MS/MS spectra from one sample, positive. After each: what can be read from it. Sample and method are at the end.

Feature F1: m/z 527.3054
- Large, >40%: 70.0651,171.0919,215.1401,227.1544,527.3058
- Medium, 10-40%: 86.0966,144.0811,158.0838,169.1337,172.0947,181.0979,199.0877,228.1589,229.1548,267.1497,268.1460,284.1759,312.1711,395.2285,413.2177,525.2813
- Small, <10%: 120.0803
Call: By mass alone: 171.0919 C11H11N2+, 144.0811 C10H10N+, 86.0966 C5H12N+, 70.0651 C4H8N+. Often a marker: 86.0966 (leucine or isoleucine immonium), 70.0651 (proline immonium); isomers are possible. Retention 6.4 min.

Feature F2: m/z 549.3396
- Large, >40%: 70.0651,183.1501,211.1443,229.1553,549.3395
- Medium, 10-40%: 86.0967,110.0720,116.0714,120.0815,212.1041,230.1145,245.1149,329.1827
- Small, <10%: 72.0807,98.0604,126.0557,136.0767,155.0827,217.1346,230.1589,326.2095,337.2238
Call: By mass alone: 136.0767 C8H10NO+, 126.0557 C6H8NO2+, 116.0714 C5H10NO2+, 98.0604 C5H8NO+, 86.0967 C5H12N+, 72.0807 C4H10N+, 70.0651 C4H8N+. Often a marker: 86.0967 (leucine or isoleucine immonium), 70.0651 (proline immonium); isomers are possible. Retention 6.4 min.

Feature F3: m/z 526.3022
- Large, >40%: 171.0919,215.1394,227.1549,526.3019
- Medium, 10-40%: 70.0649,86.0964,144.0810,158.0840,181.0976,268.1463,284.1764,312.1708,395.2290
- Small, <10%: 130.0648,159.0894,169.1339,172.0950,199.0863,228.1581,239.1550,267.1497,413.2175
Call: Tentative composition C28H40N5O5+. Confidence 0.66. Retention 6.5 min.
Peak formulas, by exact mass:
  526.3019: precursor
  413.2175: C22H29N4O4+ (C6H11NO lost)
  395.2290: C19H31N4O5+ (C9H9N lost)
  312.1708: C18H22N3O2+
  284.1764: C17H22N3O+
  268.1463: C18H20O2+•
  267.1497: C17H19N2O+
  239.1550: C16H19N2+
  227.1549: C15H19N2+
  215.1394: C10H19N2O3+
  199.0863: C12H11N2O+
  181.0976: C9H13N2O2+
  171.0919: C11H11N2+
  169.1339: C9H17N2O+
  158.0840: C10H10N2+•
  144.0810: C10H10N+
  130.0648: C9H8N+
  86.0964: C5H12N+
  70.0649: C4H8N+
Ranked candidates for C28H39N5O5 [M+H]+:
  11% CC(C)CC1NC(C(=O)NCC(=O)N2CCCC2C(=O)NC(C(=O)O)C(C)C)Cc2c[nH]c3cccc1c23 (in silico)
  89% none of these

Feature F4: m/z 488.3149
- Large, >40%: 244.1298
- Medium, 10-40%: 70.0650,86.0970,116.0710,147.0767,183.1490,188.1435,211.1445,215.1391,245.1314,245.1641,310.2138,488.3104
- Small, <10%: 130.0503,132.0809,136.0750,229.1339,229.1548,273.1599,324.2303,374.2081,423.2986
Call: By mass alone: 147.0767 C5H11N2O3+, 132.0809 C9H10N+, 130.0503 C5H8NO3+, 116.0710 C5H10NO2+, 86.0970 C5H12N+, 70.0650 C4H8N+. Often a marker: 70.0650 (proline immonium); isomers are possible. Retention 6.5 min.

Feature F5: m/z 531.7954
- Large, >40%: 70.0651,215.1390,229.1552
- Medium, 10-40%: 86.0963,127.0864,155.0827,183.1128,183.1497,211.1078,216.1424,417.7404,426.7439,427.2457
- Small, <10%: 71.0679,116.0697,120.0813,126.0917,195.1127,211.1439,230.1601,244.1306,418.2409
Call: By mass alone: 126.0917 C7H12NO+, 86.0963 C5H12N+, 70.0651 C4H8N+. Often a marker: 86.0963 (leucine or isoleucine immonium), 70.0651 (proline immonium); isomers are possible. Retention 6.5 min.

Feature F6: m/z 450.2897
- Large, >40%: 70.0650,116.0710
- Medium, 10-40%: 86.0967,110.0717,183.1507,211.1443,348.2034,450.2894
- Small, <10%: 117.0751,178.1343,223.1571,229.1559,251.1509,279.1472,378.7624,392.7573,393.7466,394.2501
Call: By mass alone: 116.0710 C5H10NO2+, 86.0967 C5H12N+, 70.0650 C4H8N+. Often a marker: 86.0967 (leucine or isoleucine immonium), 70.0650 (proline immonium); isomers are possible. Retention 6.5 min.

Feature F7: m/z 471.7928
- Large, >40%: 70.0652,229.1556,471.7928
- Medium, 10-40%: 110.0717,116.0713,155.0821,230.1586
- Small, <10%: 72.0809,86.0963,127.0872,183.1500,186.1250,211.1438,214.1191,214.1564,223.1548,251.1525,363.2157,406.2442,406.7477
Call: By mass alone: 116.0713 C5H10NO2+, 86.0963 C5H12N+, 70.0652 C4H8N+. Often a marker: 70.0652 (proline immonium); isomers are possible. Retention 6.5 min.

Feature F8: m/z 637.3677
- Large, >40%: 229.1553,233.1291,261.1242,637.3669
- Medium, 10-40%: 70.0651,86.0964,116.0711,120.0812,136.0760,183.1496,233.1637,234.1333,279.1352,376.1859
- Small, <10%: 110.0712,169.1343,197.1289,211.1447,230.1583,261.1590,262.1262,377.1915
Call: By mass alone: 169.1343 C9H17N2O+, 136.0760 C8H10NO+, 116.0711 C5H10NO2+, 110.0712 C5H8N3+, 86.0964 C5H12N+, 70.0651 C4H8N+. Often a marker: 136.0760 (tyrosine immonium), 86.0964 (leucine or isoleucine immonium), 70.0651 (proline immonium); isomers are possible. Retention 6.5 min.

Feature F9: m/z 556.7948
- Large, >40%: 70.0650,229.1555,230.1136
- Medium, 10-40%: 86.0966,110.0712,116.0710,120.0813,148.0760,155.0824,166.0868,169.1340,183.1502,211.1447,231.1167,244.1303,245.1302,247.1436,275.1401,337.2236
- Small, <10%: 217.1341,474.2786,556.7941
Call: By mass alone: 169.1340 C9H17N2O+, 116.0710 C5H10NO2+, 110.0712 C5H8N3+, 86.0966 C5H12N+, 70.0650 C4H8N+. Often a marker: 86.0966 (leucine or isoleucine immonium), 70.0650 (proline immonium); isomers are possible. Retention 6.5 min.

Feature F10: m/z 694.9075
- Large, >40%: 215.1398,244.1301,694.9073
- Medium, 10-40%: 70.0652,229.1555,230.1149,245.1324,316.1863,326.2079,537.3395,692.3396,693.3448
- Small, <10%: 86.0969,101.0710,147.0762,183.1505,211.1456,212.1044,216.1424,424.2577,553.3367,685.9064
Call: By mass alone: 147.0762 C5H11N2O3+, 101.0710 C4H9N2O+, 86.0969 C5H12N+, 70.0652 C4H8N+. Often a marker: 70.0652 (proline immonium); isomers are possible. Retention 6.5 min.

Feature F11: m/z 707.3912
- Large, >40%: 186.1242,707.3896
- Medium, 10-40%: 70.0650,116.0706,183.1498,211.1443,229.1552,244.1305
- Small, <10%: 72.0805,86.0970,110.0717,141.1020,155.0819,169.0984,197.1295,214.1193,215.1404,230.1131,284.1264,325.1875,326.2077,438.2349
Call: By mass alone: 155.0819 C7H11N2O2+, 116.0706 C5H10NO2+, 86.0970 C5H12N+, 72.0805 C4H10N+, 70.0650 C4H8N+. Often a marker: 70.0650 (proline immonium); isomers are possible. Retention 6.5 min.

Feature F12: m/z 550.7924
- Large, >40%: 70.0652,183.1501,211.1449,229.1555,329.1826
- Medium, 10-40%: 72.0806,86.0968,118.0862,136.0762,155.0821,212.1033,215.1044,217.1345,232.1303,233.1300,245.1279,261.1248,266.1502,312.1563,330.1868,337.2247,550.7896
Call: By mass alone: 136.0762 C8H10NO+, 118.0862 C5H12NO2+, 86.0968 C5H12N+, 72.0806 C4H10N+, 70.0652 C4H8N+. Often a marker: 86.0968 (leucine or isoleucine immonium), 70.0652 (proline immonium); isomers are possible. Retention 6.6 min.

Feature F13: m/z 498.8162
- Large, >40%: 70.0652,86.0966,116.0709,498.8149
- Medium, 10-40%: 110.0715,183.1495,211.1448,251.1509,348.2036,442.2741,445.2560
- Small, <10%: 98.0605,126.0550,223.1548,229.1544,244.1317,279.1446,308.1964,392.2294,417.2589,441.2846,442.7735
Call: By mass alone: 126.0550 C6H8NO2+, 116.0709 C5H10NO2+, 98.0605 C5H8NO+, 86.0966 C5H12N+, 70.0652 C4H8N+. Often a marker: 86.0966 (leucine or isoleucine immonium), 70.0652 (proline immonium); isomers are possible. Retention 6.6 min.

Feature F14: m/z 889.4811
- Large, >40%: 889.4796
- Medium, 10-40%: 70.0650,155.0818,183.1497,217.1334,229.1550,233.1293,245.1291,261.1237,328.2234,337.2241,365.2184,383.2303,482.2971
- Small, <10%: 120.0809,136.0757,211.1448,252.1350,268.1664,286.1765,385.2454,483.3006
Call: Tentative composition C46H65N8O10+. Confidence 0.62. Retention 6.6 min.
Peak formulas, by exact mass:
  889.4796: precursor
  268.1664: C13H22N3O3+
  261.1237: C14H17N2O3+
  252.1350: C12H18N3O3+
  245.1291: C14H17N2O2+
  233.1293: C13H17N2O2+
  229.1550: C11H21N2O3+
  217.1334: C13H17N2O+
  211.1448: C11H19N2O2+
  155.0818: C7H11N2O2+
  136.0757: C8H10NO+
  70.0650: C4H8N+

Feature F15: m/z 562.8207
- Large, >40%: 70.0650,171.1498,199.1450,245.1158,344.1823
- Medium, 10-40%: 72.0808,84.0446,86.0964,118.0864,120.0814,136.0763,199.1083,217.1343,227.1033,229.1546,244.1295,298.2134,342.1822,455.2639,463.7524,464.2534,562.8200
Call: By mass alone: 171.1498 C9H19N2O+, 136.0763 C8H10NO+, 118.0864 C5H12NO2+, 86.0964 C5H12N+, 84.0446 C4H6NO+, 72.0808 C4H10N+, 70.0650 C4H8N+. Often a marker: 136.0763 (tyrosine immonium), 86.0964 (leucine or isoleucine immonium), 70.0650 (proline immonium); isomers are possible. Retention 6.6 min.

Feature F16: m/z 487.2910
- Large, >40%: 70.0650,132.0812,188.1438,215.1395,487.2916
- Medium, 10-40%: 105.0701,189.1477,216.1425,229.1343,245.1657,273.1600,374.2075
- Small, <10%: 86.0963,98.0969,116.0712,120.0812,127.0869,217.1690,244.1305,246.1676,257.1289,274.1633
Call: Ion C26H39N4O5+, likely [M+H]+ of C26H38N4O5; structure open. A better scan would help confirm this. Confidence 0.70. Retention 6.6 min.
Peak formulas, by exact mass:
  487.2916: precursor
  374.2075: C20H28N3O4+ (C6H11NO lost)
  273.1600: C16H21N2O2+
  257.1289: C15H17N2O2+
  245.1657: C15H21N2O+
  229.1343: C14H17N2O+
  217.1690: C14H21N2+
  215.1395: C10H19N2O3+
  188.1438: C13H18N+
  132.0812: C9H10N+
  127.0869: C6H11N2O+
  116.0712: C5H10NO2+
  105.0701: C8H9+
  98.0969: C6H12N+
  86.0963: C5H12N+
  70.0650: C4H8N+

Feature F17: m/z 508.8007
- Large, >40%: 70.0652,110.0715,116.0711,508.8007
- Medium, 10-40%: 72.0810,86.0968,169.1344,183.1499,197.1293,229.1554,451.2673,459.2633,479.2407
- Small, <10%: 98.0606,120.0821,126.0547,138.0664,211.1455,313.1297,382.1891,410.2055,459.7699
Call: By mass alone: 169.1344 C9H17N2O+, 116.0711 C5H10NO2+, 98.0606 C5H8NO+, 86.0968 C5H12N+, 72.0810 C4H10N+, 70.0652 C4H8N+. Often a marker: 86.0968 (leucine or isoleucine immonium), 70.0652 (proline immonium); isomers are possible. Retention 6.6 min.

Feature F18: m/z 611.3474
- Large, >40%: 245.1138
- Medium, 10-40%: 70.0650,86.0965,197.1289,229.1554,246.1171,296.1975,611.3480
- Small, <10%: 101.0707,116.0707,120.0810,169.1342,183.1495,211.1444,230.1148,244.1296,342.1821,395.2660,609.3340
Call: By mass alone: 169.1342 C9H17N2O+, 116.0707 C5H10NO2+, 101.0707 C4H9N2O+, 86.0965 C5H12N+, 70.0650 C4H8N+. Often a marker: 86.0965 (leucine or isoleucine immonium), 70.0650 (proline immonium); isomers are possible. Candidate ion formulas, none certain: C30H51N4O7S+ 0.08. Retention 6.6 min.

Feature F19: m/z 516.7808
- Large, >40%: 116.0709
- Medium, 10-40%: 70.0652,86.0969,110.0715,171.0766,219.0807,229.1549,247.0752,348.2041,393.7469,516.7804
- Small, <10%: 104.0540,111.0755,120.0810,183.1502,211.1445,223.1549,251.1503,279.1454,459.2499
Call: By mass alone: 171.0766 C7H11N2O3+, 116.0709 C5H10NO2+, 86.0969 C5H12N+, 70.0652 C4H8N+. Often a marker: 70.0652 (proline immonium); isomers are possible. Retention 6.7 min.

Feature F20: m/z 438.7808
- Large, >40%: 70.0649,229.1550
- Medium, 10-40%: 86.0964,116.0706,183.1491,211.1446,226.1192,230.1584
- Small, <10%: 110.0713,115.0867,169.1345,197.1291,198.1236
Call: By mass alone: 169.1345 C9H17N2O+, 116.0706 C5H10NO2+, 115.0867 C5H11N2O+, 110.0713 C5H8N3+, 86.0964 C5H12N+, 70.0649 C4H8N+. Often a marker: 86.0964 (leucine or isoleucine immonium), 70.0649 (proline immonium); isomers are possible. Retention 6.7 min.

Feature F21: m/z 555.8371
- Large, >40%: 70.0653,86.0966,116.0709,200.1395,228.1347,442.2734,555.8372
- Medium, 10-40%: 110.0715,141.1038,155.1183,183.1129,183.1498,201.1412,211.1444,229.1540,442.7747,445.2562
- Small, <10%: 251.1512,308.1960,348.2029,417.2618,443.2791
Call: By mass alone: 155.1183 C8H15N2O+, 116.0709 C5H10NO2+, 86.0966 C5H12N+, 70.0653 C4H8N+. Often a marker: 86.0966 (leucine or isoleucine immonium), 70.0653 (proline immonium); isomers are possible. Retention 6.7 min.

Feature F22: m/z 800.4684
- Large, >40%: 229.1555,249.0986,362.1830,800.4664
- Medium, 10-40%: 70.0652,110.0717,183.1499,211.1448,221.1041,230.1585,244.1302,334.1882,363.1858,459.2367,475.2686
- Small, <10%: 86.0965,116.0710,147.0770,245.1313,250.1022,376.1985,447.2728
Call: By mass alone: 116.0710 C5H10NO2+, 86.0965 C5H12N+, 70.0652 C4H8N+. Often a marker: 70.0652 (proline immonium); isomers are possible. Retention 6.7 min.

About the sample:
Source: Burkholderia
Instrument: impact
Time: 24 h
Strain: Burkholderia ambifaria H14274
Treatment: untreated control
Medium: LB
Extract: solid-phase extraction
Title: Burkholderia trimethoprim LB
Keywords: Burkholderia, Trimethoprim
